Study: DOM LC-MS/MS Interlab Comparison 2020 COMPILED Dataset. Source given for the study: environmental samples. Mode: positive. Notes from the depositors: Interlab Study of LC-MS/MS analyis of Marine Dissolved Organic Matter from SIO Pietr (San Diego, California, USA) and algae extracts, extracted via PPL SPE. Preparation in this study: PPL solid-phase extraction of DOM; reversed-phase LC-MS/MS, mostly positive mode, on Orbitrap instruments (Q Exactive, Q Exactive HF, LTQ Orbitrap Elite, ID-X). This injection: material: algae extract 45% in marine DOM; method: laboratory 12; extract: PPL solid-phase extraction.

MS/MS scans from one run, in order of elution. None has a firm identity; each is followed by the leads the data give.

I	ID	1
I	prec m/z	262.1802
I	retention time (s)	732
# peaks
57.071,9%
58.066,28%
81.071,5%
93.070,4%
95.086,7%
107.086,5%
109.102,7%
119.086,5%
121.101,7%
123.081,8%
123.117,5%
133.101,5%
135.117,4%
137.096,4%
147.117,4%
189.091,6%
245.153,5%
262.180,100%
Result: Ion formula C16H24NO2+; adduct and structure open. This scan alone may not settle the call.
Fragment ions: 57.071 = C4H9+ | 58.066 = C3H8N+ | 81.071 = C6H9+ | 93.070 = C7H9+ | 95.086 = C7H11+ | 107.086 = C8H11+ | 109.102 = C8H13+ | 119.086 = C9H11+ | 123.117 = C9H15+ | 135.117 = C10H15+ | 147.117 = C11H15+ | 262.180 = precursor

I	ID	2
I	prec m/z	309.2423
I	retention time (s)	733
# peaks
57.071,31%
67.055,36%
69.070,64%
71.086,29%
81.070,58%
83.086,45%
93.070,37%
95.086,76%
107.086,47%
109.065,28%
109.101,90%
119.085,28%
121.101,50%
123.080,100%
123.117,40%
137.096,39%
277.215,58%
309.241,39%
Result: Likely formula C19H32O3 ([M+H]+, ion C19H33O3+).
Fragment ions: 57.071 = C4H9+ | 67.055 = C5H7+ | 69.070 = C5H9+ | 71.086 = C5H11+ | 81.070 = C6H9+ | 83.086 = C6H11+ | 93.070 = C7H9+ | 95.086 = C7H11+ | 107.086 = C8H11+ | 109.065 = C7H9O+ | 109.101 = C8H13+ | 119.085 = C9H11+ | 123.117 = C9H15+ | 309.241 = precursor

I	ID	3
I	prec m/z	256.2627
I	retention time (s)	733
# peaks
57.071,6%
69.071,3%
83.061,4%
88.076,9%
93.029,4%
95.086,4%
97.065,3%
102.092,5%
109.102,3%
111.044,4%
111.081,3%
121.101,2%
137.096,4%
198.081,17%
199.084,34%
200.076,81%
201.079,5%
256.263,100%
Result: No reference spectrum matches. No formula scored well. By mass alone: 88.076 C4H10NO+, 57.071 C4H9+.

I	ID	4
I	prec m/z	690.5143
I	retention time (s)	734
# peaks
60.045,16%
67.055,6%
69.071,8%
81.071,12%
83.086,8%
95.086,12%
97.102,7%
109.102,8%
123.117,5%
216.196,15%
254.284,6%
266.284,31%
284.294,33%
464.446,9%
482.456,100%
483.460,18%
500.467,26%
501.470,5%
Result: Ion formula C37H72NO10+; adduct and structure open.

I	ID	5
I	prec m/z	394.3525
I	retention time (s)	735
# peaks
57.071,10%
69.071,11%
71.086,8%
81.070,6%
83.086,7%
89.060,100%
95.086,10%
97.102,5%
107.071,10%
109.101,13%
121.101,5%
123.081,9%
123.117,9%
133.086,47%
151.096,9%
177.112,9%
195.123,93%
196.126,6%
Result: Likely formula C21H44O5 ([M+NH4]+, ion C21H48NO5+). Class: Organooxygen compounds. This scan alone may not settle the call.
Structure candidates for C21H44O5 [M+NH4]+, most likely first: 0.10 2-[2-[2-(2-tridecoxyethoxy)ethoxy]ethoxy]ethanol, CCCCCCCCCCCCCOCCOCCOCCOCCO | 0.05 2-[2-[2-(2-tridecan-7-yloxyethoxy)ethoxy]ethoxy]ethanol, CCCCCCC(CCCCCC)OCCOCCOCCOCCO | 0.04 CCCCCCCCCCCC(C)OCCOCCOCCOCCO (in silico) | 0.81 other
Fragment ions: 57.071 = C4H9+ | 69.071 = C5H9+ | 71.086 = C5H11+ | 81.070 = C6H9+ | 83.086 = C6H11+ | 95.086 = C7H11+ | 97.102 = C7H13+ | 107.071 = C4H11O3+ | 109.101 = C8H13+ | 123.117 = C9H15+ | 151.096 = C6H15O4+

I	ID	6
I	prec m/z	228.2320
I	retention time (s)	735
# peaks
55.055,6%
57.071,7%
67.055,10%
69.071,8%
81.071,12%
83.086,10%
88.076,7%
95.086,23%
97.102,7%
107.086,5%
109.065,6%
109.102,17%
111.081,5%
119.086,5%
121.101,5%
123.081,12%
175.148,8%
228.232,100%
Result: Tentative composition C14H30NO+. This scan alone may not settle the call.
Fragment ions: 55.055 = C4H7+ | 57.071 = C4H9+ | 67.055 = C5H7+ | 69.071 = C5H9+ | 81.071 = C6H9+ | 83.086 = C6H11+ | 88.076 = C4H10NO+ | 95.086 = C7H11+ | 97.102 = C7H13+ | 107.086 = C8H11+ | 109.102 = C8H13+ | 111.081 = C7H11O+ | 228.232 = precursor

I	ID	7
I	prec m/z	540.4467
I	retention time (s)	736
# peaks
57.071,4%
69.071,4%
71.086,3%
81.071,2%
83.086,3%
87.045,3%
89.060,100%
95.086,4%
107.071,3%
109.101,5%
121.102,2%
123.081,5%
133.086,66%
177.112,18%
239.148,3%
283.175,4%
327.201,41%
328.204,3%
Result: Tentatively CCCCCCCCCCCCCCOCCOCCOCCOCCOCCOCCOCCO or a related isomer (C28H58O8, [M+NH4]+). Class: Organooxygen compounds.
Structure candidates for C28H58O8 [M+NH4]+, most likely first: 0.58 CCCCCCCCCCCCCCOCCOCCOCCOCCOCCOCCOCCO | 0.42 other
Fragment ions: 69.071 = C5H9+ | 109.101 = C8H13+ | 283.175 = C12H27O7+

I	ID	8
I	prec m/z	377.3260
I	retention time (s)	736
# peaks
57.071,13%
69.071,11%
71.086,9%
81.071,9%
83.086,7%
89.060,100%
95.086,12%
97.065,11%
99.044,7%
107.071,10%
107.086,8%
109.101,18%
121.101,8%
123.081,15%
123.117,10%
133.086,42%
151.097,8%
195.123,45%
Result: Tentatively 2-[2-[2-(2-tridecoxyethoxy)ethoxy]ethoxy]ethanol, CCCCCCCCCCCCCOCCOCCOCCOCCO or a related isomer (C21H44O5, [M+H]+). Class: Organooxygen compounds.
Structure candidates for C21H44O5 [M+H]+, most likely first: 0.58 2-[2-[2-(2-tridecoxyethoxy)ethoxy]ethoxy]ethanol, CCCCCCCCCCCCCOCCOCCOCCOCCO | 0.42 other
Fragment ions: 57.071 = C4H9+ | 69.071 = C5H9+ | 71.086 = C5H11+ | 81.071 = C6H9+ | 83.086 = C6H11+ | 95.086 = C7H11+ | 97.065 = C6H9O+ | 99.044 = C5H7O2+ | 107.071 = C4H11O3+ | 107.086 = C8H11+ | 109.101 = C8H13+ | 123.117 = C9H15+ | 151.097 = C6H15O4+

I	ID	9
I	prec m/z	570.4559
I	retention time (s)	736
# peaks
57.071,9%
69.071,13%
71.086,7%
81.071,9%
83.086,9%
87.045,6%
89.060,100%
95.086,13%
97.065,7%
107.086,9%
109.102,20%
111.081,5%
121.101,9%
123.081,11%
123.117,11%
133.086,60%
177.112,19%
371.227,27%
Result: Likely formula C29H60O9 ([M+NH4]+, ion C29H64NO9+). This scan alone may not settle the call.
Structure candidates for C29H60O9 [M+NH4]+, most likely first: 0.19 CCCCCCCCCCCC(C)OCCOCCOCCOCCOCCOCCOCCOCCO | 0.10 CCCCCCCCCCCCCOCCOCCOCCOCCOCCOCCOCCOCCO | 0.03 CCCCCCCCCCC(CC)OCCOCCOCCOCCOCCOCCOCCOCCO (in silico) | 0.68 other
Fragment ions: 57.071 = C4H9+ | 69.071 = C5H9+ | 71.086 = C5H11+ | 81.071 = C6H9+ | 83.086 = C6H11+ | 87.045 = C4H7O2+ | 89.060 = C4H9O2+ | 95.086 = C7H11+ | 97.065 = C6H9O+ | 107.086 = C8H11+ | 109.102 = C8H13+ | 111.081 = C7H11O+ | 123.117 = C9H15+

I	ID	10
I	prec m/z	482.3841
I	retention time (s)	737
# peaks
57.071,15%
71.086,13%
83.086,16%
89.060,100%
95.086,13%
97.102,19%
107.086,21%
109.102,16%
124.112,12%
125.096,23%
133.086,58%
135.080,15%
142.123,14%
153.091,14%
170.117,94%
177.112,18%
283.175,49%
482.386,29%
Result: Tentative composition C28H52NO5+. This ion alone may not settle the call.
Fragment ions: 57.071 = C4H9+ | 71.086 = C5H11+ | 83.086 = C6H11+ | 95.086 = C7H11+ | 97.102 = C7H13+ | 107.086 = C8H11+ | 109.102 = C8H13+ | 124.112 = C8H14N+ | 125.096 = C8H13O+ | 142.123 = C8H16NO+ | 482.386 = precursor

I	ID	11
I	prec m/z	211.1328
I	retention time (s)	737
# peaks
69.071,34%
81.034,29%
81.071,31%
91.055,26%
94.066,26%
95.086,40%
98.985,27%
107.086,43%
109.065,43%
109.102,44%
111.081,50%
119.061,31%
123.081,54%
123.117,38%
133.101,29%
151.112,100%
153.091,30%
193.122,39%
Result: Likely formula C12H18O3 ([M+H]+, ion C12H19O3+).
Fragment ions: 69.071 = C5H9+ | 81.034 = C5H5O+ | 81.071 = C6H9+ | 91.055 = C7H7+ | 95.086 = C7H11+ | 107.086 = C8H11+ | 109.065 = C7H9O+ | 109.102 = C8H13+ | 111.081 = C7H11O+ | 123.117 = C9H15+ (C3H4O3 lost)

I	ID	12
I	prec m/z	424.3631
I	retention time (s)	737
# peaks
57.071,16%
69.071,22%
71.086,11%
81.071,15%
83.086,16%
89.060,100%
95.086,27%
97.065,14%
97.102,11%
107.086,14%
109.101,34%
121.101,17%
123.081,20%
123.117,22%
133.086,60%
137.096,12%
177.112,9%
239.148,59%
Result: Likely Laureth-5, CCCCCCCCCCCCOCCOCCOCCOCCOCCO or a close isomer (C22H46O6, [M+NH4]+). Class: Organooxygen compounds.
Structure candidates for C22H46O6 [M+NH4]+, most likely first: 0.18 Laureth-5, CCCCCCCCCCCCOCCOCCOCCOCCOCCO | 0.08 CCCCCCCCCCC(C)OCCOCCOCCOCCOCCO | 0.05 CCCCCCCCCC(CC)OCCOCCOCCOCCOCCO | 0.69 other
Fragment ions: 57.071 = C4H9+ | 69.071 = C5H9+ | 71.086 = C5H11+ | 81.071 = C6H9+ | 83.086 = C6H11+ | 95.086 = C7H11+ | 97.065 = C6H9O+ | 97.102 = C7H13+ | 107.086 = C8H11+ | 109.101 = C8H13+ | 123.117 = C9H15+

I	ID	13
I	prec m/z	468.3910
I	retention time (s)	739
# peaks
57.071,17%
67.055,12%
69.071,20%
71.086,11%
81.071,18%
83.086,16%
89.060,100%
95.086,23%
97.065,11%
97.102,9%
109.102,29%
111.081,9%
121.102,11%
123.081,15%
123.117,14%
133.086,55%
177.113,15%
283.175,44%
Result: Tentative composition C24H54NO7+. This scan alone may not settle the call.
Structure candidates for C24H50O7 [M+NH4]+, most likely first: 0.27 Hexaethylene glycol monododecyl ether, CCCCCCCCCCCCOCCOCCOCCOCCOCCOCCO | 0.03 CCCCCCCCCCC(C)OCCOCCOCCOCCOCCOCCO (in silico) | 0.70 other
Fragment ions: 57.071 = C4H9+ | 67.055 = C5H7+ | 69.071 = C5H9+ | 71.086 = C5H11+ | 81.071 = C6H9+ | 83.086 = C6H11+ | 95.086 = C7H11+ | 97.065 = C6H9O+ | 97.102 = C7H13+ | 109.102 = C8H13+ | 111.081 = C7H11O+ | 123.117 = C9H15+ | 283.175 = C12H27O7+

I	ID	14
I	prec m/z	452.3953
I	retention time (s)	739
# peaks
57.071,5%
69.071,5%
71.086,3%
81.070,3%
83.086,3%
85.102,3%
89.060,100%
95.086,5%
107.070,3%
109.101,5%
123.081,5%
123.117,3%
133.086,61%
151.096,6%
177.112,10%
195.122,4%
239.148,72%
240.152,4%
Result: Likely CCCCCCCCCCCCCCOCCOCCOCCOCCOCCO or a close isomer (C24H50O6, [M+NH4]+).
Structure candidates for C24H50O6 [M+NH4]+, most likely first: 0.73 CCCCCCCCCCCCCCOCCOCCOCCOCCOCCO | 0.27 other
Fragment ions: 57.071 = C4H9+ | 69.071 = C5H9+ | 95.086 = C7H11+ | 109.101 = C8H13+

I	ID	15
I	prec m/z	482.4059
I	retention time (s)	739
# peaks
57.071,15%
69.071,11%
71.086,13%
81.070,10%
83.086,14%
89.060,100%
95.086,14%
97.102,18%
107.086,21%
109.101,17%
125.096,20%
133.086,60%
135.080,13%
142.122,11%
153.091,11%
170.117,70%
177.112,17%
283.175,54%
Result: Likely formula C25H52O7 ([M+NH4]+, ion C25H56NO7+). Class: Organooxygen compounds. This scan alone may not settle the call.
Structure candidates for C25H52O7 [M+NH4]+, most likely first: 0.22 CCCCCCCCCCCCCOCCOCCOCCOCCOCCOCCO | 0.06 CCCCCCCCCCCC(C)OCCOCCOCCOCCOCCOCCO (in silico) | 0.72 other
Fragment ions: 57.071 = C4H9+ | 69.071 = C5H9+ | 71.086 = C5H11+ | 81.070 = C6H9+ | 83.086 = C6H11+ | 95.086 = C7H11+ | 97.102 = C7H13+ | 107.086 = C8H11+ | 109.101 = C8H13+ | 125.096 = C8H13O+
